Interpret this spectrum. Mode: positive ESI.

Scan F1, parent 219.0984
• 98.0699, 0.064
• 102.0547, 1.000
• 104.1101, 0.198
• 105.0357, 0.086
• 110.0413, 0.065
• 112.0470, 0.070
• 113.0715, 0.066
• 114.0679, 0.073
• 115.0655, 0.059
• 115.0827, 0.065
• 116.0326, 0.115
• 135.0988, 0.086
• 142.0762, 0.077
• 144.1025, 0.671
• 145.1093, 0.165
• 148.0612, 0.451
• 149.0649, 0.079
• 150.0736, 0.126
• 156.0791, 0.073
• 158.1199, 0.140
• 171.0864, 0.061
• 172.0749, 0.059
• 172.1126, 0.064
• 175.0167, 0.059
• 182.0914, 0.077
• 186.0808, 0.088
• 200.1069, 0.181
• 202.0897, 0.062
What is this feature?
Low-mass fragments fit 144.1025 C7H14NO2+, 113.0715 C5H9N2O+, 102.0547 C4H8NO2+. No formula scored well. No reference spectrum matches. Observed at 0.4 min.

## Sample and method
Source given for the study: animalia
Instrument: maXis
Preparation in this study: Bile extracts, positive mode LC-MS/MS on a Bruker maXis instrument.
Material: bile
Method: positive mode LC-MS/MS, maXis
Dataset: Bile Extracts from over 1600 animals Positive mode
